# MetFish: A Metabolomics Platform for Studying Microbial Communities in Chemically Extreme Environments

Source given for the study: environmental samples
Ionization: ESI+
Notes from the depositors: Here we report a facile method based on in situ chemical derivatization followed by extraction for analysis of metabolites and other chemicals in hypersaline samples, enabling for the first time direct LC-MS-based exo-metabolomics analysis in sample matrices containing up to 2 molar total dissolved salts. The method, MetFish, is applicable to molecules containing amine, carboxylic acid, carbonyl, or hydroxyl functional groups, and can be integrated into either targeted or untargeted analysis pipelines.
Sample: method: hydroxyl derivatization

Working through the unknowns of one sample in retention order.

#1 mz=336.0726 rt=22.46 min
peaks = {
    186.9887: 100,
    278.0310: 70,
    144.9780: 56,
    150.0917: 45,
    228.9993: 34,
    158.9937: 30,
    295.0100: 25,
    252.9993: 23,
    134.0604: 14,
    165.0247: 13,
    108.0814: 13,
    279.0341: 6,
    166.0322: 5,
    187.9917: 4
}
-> Ion formula probably C16H18NO3S2+. Estimated probability 0.57.
Annotated peaks: 108.0814: C7H10N+ | 134.0604: C8H8NO+ | 144.9780: C5H5OS2+ (loss of C11H13NO2) | 150.0917: C9H12NO+ (loss of C7H6O2S2) | 158.9937: C6H7OS2+ (loss of C10H11NO2) | 165.0247: C8H7NOS+• | 166.0322: C8H8NOS+ (loss of C8H10O2S) | 186.9887: C7H7O2S2+ (loss of C9H11NO) | 228.9993: C9H9O3S2+ (loss of C7H9N) | 252.9993: C11H9O3S2+ (loss of C5H9N) | 278.0310: C13H12NO2S2+ (loss of C3H6O)

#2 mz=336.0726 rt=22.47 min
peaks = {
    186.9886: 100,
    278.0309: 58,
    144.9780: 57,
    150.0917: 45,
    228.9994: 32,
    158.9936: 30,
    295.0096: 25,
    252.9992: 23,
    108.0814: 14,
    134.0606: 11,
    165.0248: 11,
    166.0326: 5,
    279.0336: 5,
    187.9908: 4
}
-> Ion formula probably C16H18NO3S2+. Estimated probability 0.57.
Annotated peaks: 108.0814: C7H10N+ | 134.0606: C8H8NO+ | 144.9780: C5H5OS2+ (loss of C11H13NO2) | 150.0917: C9H12NO+ (loss of C7H6O2S2) | 158.9936: C6H7OS2+ (loss of C10H11NO2) | 165.0248: C8H7NOS+• | 166.0326: C8H8NOS+ (loss of C8H10O2S) | 186.9886: C7H7O2S2+ (loss of C9H11NO) | 228.9994: C9H9O3S2+ (loss of C7H9N) | 252.9992: C11H9O3S2+ (loss of C5H9N) | 278.0309: C13H12NO2S2+ (loss of C3H6O)

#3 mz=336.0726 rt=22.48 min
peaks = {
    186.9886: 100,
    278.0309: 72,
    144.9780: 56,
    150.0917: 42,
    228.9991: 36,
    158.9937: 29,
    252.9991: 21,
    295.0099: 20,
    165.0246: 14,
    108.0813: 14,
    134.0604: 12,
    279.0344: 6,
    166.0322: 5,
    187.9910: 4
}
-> Ion formula probably C16H18NO3S2+. Estimated probability 0.57.
Annotated peaks: 108.0813: C7H10N+ | 134.0604: C8H8NO+ | 144.9780: C5H5OS2+ (loss of C11H13NO2) | 150.0917: C9H12NO+ (loss of C7H6O2S2) | 158.9937: C6H7OS2+ (loss of C10H11NO2) | 165.0246: C8H7NOS+• | 166.0322: C8H8NOS+ (loss of C8H10O2S) | 186.9886: C7H7O2S2+ (loss of C9H11NO) | 228.9991: C9H9O3S2+ (loss of C7H9N) | 252.9991: C11H9O3S2+ (loss of C5H9N) | 278.0309: C13H12NO2S2+ (loss of C3H6O)

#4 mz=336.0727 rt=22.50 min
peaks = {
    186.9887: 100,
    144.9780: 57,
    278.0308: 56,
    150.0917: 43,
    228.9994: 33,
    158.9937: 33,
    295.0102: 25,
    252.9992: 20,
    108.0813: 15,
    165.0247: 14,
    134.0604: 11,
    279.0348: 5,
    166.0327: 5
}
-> Ion formula probably C16H18NO3S2+. Estimated probability 0.57.
Annotated peaks: 108.0813: C7H10N+ | 134.0604: C8H8NO+ | 144.9780: C5H5OS2+ (loss of C11H13NO2) | 150.0917: C9H12NO+ (loss of C7H6O2S2) | 158.9937: C6H7OS2+ (loss of C10H11NO2) | 165.0247: C8H7NOS+• | 166.0327: C8H8NOS+ (loss of C8H10O2S) | 186.9887: C7H7O2S2+ (loss of C9H11NO) | 228.9994: C9H9O3S2+ (loss of C7H9N) | 252.9992: C11H9O3S2+ (loss of C5H9N) | 278.0308: C13H12NO2S2+ (loss of C3H6O)

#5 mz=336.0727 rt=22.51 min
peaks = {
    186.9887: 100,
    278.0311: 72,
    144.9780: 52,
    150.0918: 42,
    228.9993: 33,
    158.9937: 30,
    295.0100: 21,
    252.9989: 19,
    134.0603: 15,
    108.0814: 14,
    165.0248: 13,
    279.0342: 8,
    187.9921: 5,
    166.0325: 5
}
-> Ion formula probably C16H18NO3S2+. Estimated probability 0.57.
Annotated peaks: 108.0814: C7H10N+ | 134.0603: C8H8NO+ | 144.9780: C5H5OS2+ (loss of C11H13NO2) | 150.0918: C9H12NO+ (loss of C7H6O2S2) | 158.9937: C6H7OS2+ (loss of C10H11NO2) | 165.0248: C8H7NOS+• | 166.0325: C8H8NOS+ (loss of C8H10O2S) | 186.9887: C7H7O2S2+ (loss of C9H11NO) | 228.9993: C9H9O3S2+ (loss of C7H9N) | 278.0311: C13H12NO2S2+ (loss of C3H6O)

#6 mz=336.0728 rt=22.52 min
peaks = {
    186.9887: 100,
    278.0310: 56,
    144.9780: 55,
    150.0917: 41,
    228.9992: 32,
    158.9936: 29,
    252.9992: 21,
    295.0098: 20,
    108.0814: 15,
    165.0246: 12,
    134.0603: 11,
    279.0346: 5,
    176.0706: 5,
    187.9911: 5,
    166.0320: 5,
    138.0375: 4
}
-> Ion formula probably C16H18NO3S2+. Estimated probability 0.57.
Annotated peaks: 108.0814: C7H10N+ | 134.0603: C8H8NO+ | 138.0375: C7H8NS+ (loss of C9H10O3S) | 144.9780: C5H5OS2+ (loss of C11H13NO2) | 150.0917: C9H12NO+ (loss of C7H6O2S2) | 158.9936: C6H7OS2+ (loss of C10H11NO2) | 165.0246: C8H7NOS+• | 176.0706: C10H10NO2+ (loss of C6H8OS2) | 186.9887: C7H7O2S2+ (loss of C9H11NO) | 228.9992: C9H9O3S2+ (loss of C7H9N) | 252.9992: C11H9O3S2+ (loss of C5H9N) | 278.0310: C13H12NO2S2+ (loss of C3H6O)

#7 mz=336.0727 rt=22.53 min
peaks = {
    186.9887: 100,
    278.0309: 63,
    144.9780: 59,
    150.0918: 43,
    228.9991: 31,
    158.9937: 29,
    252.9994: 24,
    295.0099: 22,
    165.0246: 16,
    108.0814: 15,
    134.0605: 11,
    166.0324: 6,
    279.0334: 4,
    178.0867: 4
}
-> Ion formula probably C16H18NO3S2+. Estimated probability 0.57.
Annotated peaks: 108.0814: C7H10N+ | 134.0605: C8H8NO+ | 144.9780: C5H5OS2+ (loss of C11H13NO2) | 150.0918: C9H12NO+ (loss of C7H6O2S2) | 158.9937: C6H7OS2+ (loss of C10H11NO2) | 165.0246: C8H7NOS+• | 166.0324: C8H8NOS+ (loss of C8H10O2S) | 178.0867: C10H12NO2+ (loss of C6H6OS2) | 186.9887: C7H7O2S2+ (loss of C9H11NO) | 228.9991: C9H9O3S2+ (loss of C7H9N) | 252.9994: C11H9O3S2+ (loss of C5H9N) | 278.0309: C13H12NO2S2+ (loss of C3H6O)

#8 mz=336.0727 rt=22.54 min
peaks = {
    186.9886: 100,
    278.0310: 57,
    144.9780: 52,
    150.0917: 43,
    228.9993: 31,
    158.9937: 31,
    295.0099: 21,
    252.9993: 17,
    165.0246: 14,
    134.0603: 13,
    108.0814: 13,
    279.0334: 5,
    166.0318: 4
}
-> Ion formula probably C16H18NO3S2+. Estimated probability 0.57.
Annotated peaks: 108.0814: C7H10N+ | 134.0603: C8H8NO+ | 144.9780: C5H5OS2+ (loss of C11H13NO2) | 150.0917: C9H12NO+ (loss of C7H6O2S2) | 158.9937: C6H7OS2+ (loss of C10H11NO2) | 165.0246: C8H7NOS+• | 186.9886: C7H7O2S2+ (loss of C9H11NO) | 228.9993: C9H9O3S2+ (loss of C7H9N) | 252.9993: C11H9O3S2+ (loss of C5H9N) | 278.0310: C13H12NO2S2+ (loss of C3H6O)

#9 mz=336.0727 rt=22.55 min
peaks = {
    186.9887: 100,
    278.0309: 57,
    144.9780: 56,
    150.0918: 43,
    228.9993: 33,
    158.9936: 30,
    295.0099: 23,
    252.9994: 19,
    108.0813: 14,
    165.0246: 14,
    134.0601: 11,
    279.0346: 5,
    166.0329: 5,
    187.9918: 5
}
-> Ion formula probably C16H18NO3S2+. Estimated probability 0.57.
Annotated peaks: 108.0813: C7H10N+ | 134.0601: C8H8NO+ | 144.9780: C5H5OS2+ (loss of C11H13NO2) | 150.0918: C9H12NO+ (loss of C7H6O2S2) | 158.9936: C6H7OS2+ (loss of C10H11NO2) | 165.0246: C8H7NOS+• | 166.0329: C8H8NOS+ (loss of C8H10O2S) | 186.9887: C7H7O2S2+ (loss of C9H11NO) | 228.9993: C9H9O3S2+ (loss of C7H9N) | 252.9994: C11H9O3S2+ (loss of C5H9N) | 278.0309: C13H12NO2S2+ (loss of C3H6O)

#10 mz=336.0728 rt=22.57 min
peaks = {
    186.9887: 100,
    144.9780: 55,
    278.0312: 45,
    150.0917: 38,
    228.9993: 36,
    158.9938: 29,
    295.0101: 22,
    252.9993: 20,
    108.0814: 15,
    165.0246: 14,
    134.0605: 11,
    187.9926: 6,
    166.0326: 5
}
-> Ion formula probably C16H18NO3S2+. Estimated probability 0.57.
Annotated peaks: 108.0814: C7H10N+ | 134.0605: C8H8NO+ | 144.9780: C5H5OS2+ (loss of C11H13NO2) | 150.0917: C9H12NO+ (loss of C7H6O2S2) | 158.9938: C6H7OS2+ (loss of C10H11NO2) | 165.0246: C8H7NOS+• | 166.0326: C8H8NOS+ (loss of C8H10O2S) | 186.9887: C7H7O2S2+ (loss of C9H11NO) | 228.9993: C9H9O3S2+ (loss of C7H9N) | 252.9993: C11H9O3S2+ (loss of C5H9N) | 278.0312: C13H12NO2S2+ (loss of C3H6O)

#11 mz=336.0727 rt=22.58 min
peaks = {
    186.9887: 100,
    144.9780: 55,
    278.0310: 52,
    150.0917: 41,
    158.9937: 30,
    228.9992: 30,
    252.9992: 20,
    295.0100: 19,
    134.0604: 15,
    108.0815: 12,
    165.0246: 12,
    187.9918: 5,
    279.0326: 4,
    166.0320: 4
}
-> Ion formula probably C16H18NO3S2+. Estimated probability 0.57.
Annotated peaks: 108.0815: C7H10N+ | 134.0604: C8H8NO+ | 144.9780: C5H5OS2+ (loss of C11H13NO2) | 150.0917: C9H12NO+ (loss of C7H6O2S2) | 158.9937: C6H7OS2+ (loss of C10H11NO2) | 165.0246: C8H7NOS+• | 186.9887: C7H7O2S2+ (loss of C9H11NO) | 228.9992: C9H9O3S2+ (loss of C7H9N) | 252.9992: C11H9O3S2+ (loss of C5H9N) | 278.0310: C13H12NO2S2+ (loss of C3H6O)

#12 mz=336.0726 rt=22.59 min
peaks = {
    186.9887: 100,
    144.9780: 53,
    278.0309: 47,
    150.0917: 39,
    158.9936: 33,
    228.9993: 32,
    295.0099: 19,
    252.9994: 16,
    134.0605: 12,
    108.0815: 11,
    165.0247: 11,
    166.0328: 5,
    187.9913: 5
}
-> Ion formula probably C16H18NO3S2+. Estimated probability 0.57.
Annotated peaks: 108.0815: C7H10N+ | 134.0605: C8H8NO+ | 144.9780: C5H5OS2+ (loss of C11H13NO2) | 150.0917: C9H12NO+ (loss of C7H6O2S2) | 158.9936: C6H7OS2+ (loss of C10H11NO2) | 165.0247: C8H7NOS+• | 166.0328: C8H8NOS+ (loss of C8H10O2S) | 186.9887: C7H7O2S2+ (loss of C9H11NO) | 228.9993: C9H9O3S2+ (loss of C7H9N) | 252.9994: C11H9O3S2+ (loss of C5H9N) | 278.0309: C13H12NO2S2+ (loss of C3H6O)

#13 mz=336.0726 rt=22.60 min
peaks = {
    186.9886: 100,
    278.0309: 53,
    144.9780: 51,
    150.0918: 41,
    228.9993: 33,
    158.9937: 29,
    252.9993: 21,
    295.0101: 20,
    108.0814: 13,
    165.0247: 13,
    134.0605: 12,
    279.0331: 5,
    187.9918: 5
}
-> Ion formula probably C16H18NO3S2+. Estimated probability 0.57.
Annotated peaks: 108.0814: C7H10N+ | 134.0605: C8H8NO+ | 144.9780: C5H5OS2+ (loss of C11H13NO2) | 150.0918: C9H12NO+ (loss of C7H6O2S2) | 158.9937: C6H7OS2+ (loss of C10H11NO2) | 165.0247: C8H7NOS+• | 186.9886: C7H7O2S2+ (loss of C9H11NO) | 228.9993: C9H9O3S2+ (loss of C7H9N) | 252.9993: C11H9O3S2+ (loss of C5H9N) | 278.0309: C13H12NO2S2+ (loss of C3H6O)

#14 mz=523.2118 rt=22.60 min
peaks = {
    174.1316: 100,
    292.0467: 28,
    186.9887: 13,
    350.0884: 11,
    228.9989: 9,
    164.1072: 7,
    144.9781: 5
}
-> Ranked ion formulas (unconfirmed): C25H35N2O8S+, score 0.14. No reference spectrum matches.

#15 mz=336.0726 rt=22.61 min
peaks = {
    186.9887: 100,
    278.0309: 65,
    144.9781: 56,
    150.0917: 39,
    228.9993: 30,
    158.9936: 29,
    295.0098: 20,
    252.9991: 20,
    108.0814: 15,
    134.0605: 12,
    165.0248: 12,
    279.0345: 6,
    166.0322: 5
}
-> Ion formula probably C16H18NO3S2+. Estimated probability 0.57.
Annotated peaks: 108.0814: C7H10N+ | 134.0605: C8H8NO+ | 144.9781: C5H5OS2+ (loss of C11H13NO2) | 150.0917: C9H12NO+ (loss of C7H6O2S2) | 158.9936: C6H7OS2+ (loss of C10H11NO2) | 165.0248: C8H7NOS+• | 166.0322: C8H8NOS+ (loss of C8H10O2S) | 186.9887: C7H7O2S2+ (loss of C9H11NO) | 228.9993: C9H9O3S2+ (loss of C7H9N) | 252.9991: C11H9O3S2+ (loss of C5H9N) | 278.0309: C13H12NO2S2+ (loss of C3H6O)

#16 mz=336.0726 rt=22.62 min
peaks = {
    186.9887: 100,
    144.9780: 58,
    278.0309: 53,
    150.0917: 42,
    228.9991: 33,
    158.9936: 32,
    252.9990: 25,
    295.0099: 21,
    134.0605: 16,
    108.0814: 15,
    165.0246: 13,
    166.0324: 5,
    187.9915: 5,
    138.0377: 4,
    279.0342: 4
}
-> Ion formula probably C16H18NO3S2+. Estimated probability 0.57.
Annotated peaks: 108.0814: C7H10N+ | 134.0605: C8H8NO+ | 138.0377: C7H8NS+ (loss of C9H10O3S) | 144.9780: C5H5OS2+ (loss of C11H13NO2) | 150.0917: C9H12NO+ (loss of C7H6O2S2) | 158.9936: C6H7OS2+ (loss of C10H11NO2) | 165.0246: C8H7NOS+• | 166.0324: C8H8NOS+ (loss of C8H10O2S) | 186.9887: C7H7O2S2+ (loss of C9H11NO) | 228.9991: C9H9O3S2+ (loss of C7H9N) | 252.9990: C11H9O3S2+ (loss of C5H9N) | 278.0309: C13H12NO2S2+ (loss of C3H6O)

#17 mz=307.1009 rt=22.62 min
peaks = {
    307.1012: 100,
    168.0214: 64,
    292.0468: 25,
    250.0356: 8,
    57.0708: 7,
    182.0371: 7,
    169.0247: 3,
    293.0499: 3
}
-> Ion C16H17ClFN2O+, likely [M+H]+ of C16H16ClFN2O; structure open. Estimated probability 0.76.
Annotated peaks: 57.0708: C4H9+ | 168.0214: C8H7ClNO+ (loss of C8H10FN) | 182.0371: C9H9ClNO+ (loss of C7H8FN) | 307.1012: precursor

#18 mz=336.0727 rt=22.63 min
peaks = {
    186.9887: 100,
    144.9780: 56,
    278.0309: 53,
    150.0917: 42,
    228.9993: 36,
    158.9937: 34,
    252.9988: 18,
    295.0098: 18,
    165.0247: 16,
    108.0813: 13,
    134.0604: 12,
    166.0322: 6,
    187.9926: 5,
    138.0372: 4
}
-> Ion formula probably C16H18NO3S2+. Estimated probability 0.57.
Annotated peaks: 108.0813: C7H10N+ | 134.0604: C8H8NO+ | 138.0372: C7H8NS+ (loss of C9H10O3S) | 144.9780: C5H5OS2+ (loss of C11H13NO2) | 150.0917: C9H12NO+ (loss of C7H6O2S2) | 158.9937: C6H7OS2+ (loss of C10H11NO2) | 165.0247: C8H7NOS+• | 166.0322: C8H8NOS+ (loss of C8H10O2S) | 186.9887: C7H7O2S2+ (loss of C9H11NO) | 228.9993: C9H9O3S2+ (loss of C7H9N) | 278.0309: C13H12NO2S2+ (loss of C3H6O)

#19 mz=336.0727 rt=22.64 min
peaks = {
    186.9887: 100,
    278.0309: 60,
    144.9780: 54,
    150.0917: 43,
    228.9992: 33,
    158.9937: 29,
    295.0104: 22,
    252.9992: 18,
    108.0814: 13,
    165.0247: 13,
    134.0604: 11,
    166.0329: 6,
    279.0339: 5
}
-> Ion formula probably C16H18NO3S2+. Estimated probability 0.57.
Annotated peaks: 108.0814: C7H10N+ | 134.0604: C8H8NO+ | 144.9780: C5H5OS2+ (loss of C11H13NO2) | 150.0917: C9H12NO+ (loss of C7H6O2S2) | 158.9937: C6H7OS2+ (loss of C10H11NO2) | 165.0247: C8H7NOS+• | 166.0329: C8H8NOS+ (loss of C8H10O2S) | 186.9887: C7H7O2S2+ (loss of C9H11NO) | 228.9992: C9H9O3S2+ (loss of C7H9N) | 252.9992: C11H9O3S2+ (loss of C5H9N) | 278.0309: C13H12NO2S2+ (loss of C3H6O)
